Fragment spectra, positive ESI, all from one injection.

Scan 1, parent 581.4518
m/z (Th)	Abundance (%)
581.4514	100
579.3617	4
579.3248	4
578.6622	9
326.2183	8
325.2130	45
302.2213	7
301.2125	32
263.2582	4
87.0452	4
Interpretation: Tentative composition C36H62NaO4+. This scan alone may not settle the call. Confidence 0.57. RT = 10.2 min.
Fragment ions: m/z 581.4514 C36H62NaO4+ (precursor) | m/z 325.2130 C20H30NaO2+ | m/z 301.2125 C18H30NaO2+ | m/z 87.0452 C4H7O2+
Structure candidates for C36H62O4 [M+Na]+, most likely first: 0.04 CCCCCC=CCC=CCC=CCC=CCCCC(=O)OC(CCCCCCCCCCCCC)CC(=O)O | 0.04 CCCCCC=CCC=CCC=CCC=CCCCC(=O)OC(CCCCCCCCCCCCCC)C(=O)O | 0.03 CCCCCC=CCC=CCC=CCC=CCCCC(=O)OC(CCCCCCCC)CCCCCCC(=O)O | 0.03 CCCCCC=CCC=CCC=CCC=CCCCC(=O)OC(CCCCCCCCC)CCCCCC(=O)O | 0.03 CCCCCC=CCC=CCC=CCC=CCCCC(=O)OC(CCCCC)CCCCCCCCCC(=O)O | 0.83 something else

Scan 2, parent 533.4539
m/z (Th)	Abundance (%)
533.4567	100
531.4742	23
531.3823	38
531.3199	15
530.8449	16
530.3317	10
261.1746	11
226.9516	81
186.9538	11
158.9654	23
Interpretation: Ion formula C32H62NaO4+; adduct and structure open. This ion alone may not settle the call. Much of the strong signal is not assigned to this ion. RT = 10.0 min

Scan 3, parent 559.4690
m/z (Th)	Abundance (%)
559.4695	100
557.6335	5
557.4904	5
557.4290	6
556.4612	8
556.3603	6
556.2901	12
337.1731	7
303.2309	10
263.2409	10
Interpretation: Tentative composition C36H63O4+. This scan alone may not settle the call. RT = 10.1 min

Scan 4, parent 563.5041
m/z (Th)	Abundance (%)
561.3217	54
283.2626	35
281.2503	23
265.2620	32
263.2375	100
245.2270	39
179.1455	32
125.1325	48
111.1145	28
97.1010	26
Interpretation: Tentative composition C36H67O4+. Confidence 0.79. RT = 10.1 min.
Fragment ions: m/z 283.2626 C18H35O2+ | m/z 263.2375 C18H31O+ | m/z 245.2270 C18H29+ | m/z 125.1325 C9H17+ | m/z 97.1010 C7H13+

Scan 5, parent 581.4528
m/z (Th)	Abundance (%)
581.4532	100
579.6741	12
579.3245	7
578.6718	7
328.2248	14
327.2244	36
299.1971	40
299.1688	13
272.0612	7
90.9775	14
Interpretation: Tentative composition C36H62NaO4+. This scan alone may not settle the call. RT = 10.0 min

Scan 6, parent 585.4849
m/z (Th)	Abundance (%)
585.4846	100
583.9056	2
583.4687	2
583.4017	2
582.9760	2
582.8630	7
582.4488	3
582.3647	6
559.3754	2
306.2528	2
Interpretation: Tentative composition C36H66NaO4+. This scan alone may not settle the call. RT = 10.1 min

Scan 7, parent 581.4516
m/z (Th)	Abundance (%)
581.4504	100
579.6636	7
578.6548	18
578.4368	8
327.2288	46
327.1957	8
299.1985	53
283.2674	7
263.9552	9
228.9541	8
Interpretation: Tentative composition C36H62NaO4+. This scan alone may not settle the call. Confidence 0.73. RT = 10.0 min.
Fragment ions: m/z 581.4504 C36H62NaO4+ (precursor) | m/z 327.2288 C20H32NaO2+ | m/z 327.1957 C19H28NaO3+
Structure candidates for C36H62O4 [M+Na]+, most likely first: 0.05 CCCCCC=CCC=CCC=CCC=CCCCC(=O)OC(CCCCCCCCCCCCC)CC(=O)O | 0.05 CCCCCC=CCC=CCC=CCC=CCCCC(=O)OC(CCCCCCCCCCCCCC)C(=O)O | 0.04 CCCCCC=CCC=CCC=CCC=CCCCC(=O)OC(CCCCCCCC)CCCCCCC(=O)O | 0.03 CCCCCC=CCC=CCC=CCC=CCCCC(=O)OC(CCCCCCCCC)CCCCCC(=O)O | 0.03 CCCCCC=CCC=CCC=CCC=CCCCC(=O)OC(CCCCC)CCCCCCCCCC(=O)O | 0.80 something else

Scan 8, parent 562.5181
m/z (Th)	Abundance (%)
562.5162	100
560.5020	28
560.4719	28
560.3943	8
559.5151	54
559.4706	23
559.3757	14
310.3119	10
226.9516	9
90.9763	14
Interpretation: Tentative composition C36H68NO3+. This scan alone may not settle the call. RT = 10.0 min

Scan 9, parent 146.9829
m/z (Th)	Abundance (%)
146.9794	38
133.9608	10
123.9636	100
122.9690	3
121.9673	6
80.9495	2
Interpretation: Likely inorganic or metal-containing ion. Confidence 0.80. RT = 10.1 min

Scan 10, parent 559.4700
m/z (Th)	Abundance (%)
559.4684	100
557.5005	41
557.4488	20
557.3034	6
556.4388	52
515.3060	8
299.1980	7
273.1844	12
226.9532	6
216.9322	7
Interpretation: Tentative composition C36H63O4+. This scan alone may not settle the call. RT = 10.0 min

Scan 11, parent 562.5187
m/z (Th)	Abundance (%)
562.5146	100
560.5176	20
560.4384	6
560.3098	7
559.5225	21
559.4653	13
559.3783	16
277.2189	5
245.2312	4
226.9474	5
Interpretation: Tentative composition C36H68NO3+. This scan alone may not settle the call. RT = 10.0 min

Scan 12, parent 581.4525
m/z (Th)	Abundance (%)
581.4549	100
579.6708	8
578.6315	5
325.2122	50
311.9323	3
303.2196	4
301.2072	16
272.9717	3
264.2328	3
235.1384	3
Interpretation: Tentative composition C36H62NaO4+. This ion alone may not settle the call. Confidence 0.78. RT = 10.1 min.
Fragment ions: m/z 581.4549 C36H62NaO4+ (precursor) | m/z 325.2122 C20H30NaO2+

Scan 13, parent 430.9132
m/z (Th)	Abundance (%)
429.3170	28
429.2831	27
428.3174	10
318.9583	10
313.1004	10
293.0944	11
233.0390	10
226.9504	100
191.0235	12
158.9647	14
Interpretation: Likely inorganic or metal-containing ion. This scan alone may not settle the call. Confidence 0.71. RT = 10.0 min

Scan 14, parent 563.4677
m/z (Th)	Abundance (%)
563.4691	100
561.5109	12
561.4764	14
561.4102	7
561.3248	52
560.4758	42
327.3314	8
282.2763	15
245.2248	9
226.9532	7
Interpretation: Tentative composition C35H63O5+. RT = 10.1 min

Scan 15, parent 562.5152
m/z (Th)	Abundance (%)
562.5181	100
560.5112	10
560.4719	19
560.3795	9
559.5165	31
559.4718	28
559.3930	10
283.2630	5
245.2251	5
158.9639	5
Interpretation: Tentative composition C36H68NO3+. This scan alone may not settle the call. RT = 10.0 min

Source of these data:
Species: Homo sapiens
MS platform: impact
Study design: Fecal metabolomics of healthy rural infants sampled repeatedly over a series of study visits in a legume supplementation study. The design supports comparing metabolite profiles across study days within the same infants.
This injection: time: day 2; clinical group: healthy; method: C18 reverse phase, ESI positive, Maxis Impact HD; extract: ethanol-water (9:1); material: feces
Study: Malawi Legume Study
